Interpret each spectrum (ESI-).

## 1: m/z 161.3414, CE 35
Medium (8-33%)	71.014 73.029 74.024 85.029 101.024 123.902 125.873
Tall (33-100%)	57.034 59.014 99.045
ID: Unassigned. tR 730 s.

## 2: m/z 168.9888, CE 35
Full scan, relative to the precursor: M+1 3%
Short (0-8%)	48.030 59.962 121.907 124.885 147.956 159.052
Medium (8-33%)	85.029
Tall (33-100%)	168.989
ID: Likely inorganic or metal-containing ion. This scan alone may not settle the call. tR 731 s.

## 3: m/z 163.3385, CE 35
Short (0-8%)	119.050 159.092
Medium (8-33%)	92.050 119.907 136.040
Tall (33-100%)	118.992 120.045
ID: No annotation. tR 731 s.

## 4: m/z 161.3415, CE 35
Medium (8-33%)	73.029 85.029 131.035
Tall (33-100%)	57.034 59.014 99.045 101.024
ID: Unknown. tR 731 s.

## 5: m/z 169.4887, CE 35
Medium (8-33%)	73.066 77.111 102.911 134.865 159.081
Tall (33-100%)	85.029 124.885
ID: No annotation. tR 732 s.

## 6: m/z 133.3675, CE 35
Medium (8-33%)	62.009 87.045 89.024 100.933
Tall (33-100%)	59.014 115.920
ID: No confident match or formula. tR 733 s.

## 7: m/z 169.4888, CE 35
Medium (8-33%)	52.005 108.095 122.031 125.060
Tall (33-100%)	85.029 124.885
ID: Not annotated. tR 733 s.

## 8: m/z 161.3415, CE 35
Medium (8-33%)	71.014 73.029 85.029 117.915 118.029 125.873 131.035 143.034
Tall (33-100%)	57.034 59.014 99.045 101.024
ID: Unassigned. tR 733 s.

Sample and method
MS platform: Thermo Orbitrap Exploris 480
Preparation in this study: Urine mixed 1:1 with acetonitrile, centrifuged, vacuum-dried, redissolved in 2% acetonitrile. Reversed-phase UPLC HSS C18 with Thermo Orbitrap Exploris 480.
Run details: run type: pooled QC; chromatography: Reversed phase; ACQUITY UPLC HSS C18 (100 x 2.1mm,1.8um); material: Urine; sample source: Solvent Mixture
Study: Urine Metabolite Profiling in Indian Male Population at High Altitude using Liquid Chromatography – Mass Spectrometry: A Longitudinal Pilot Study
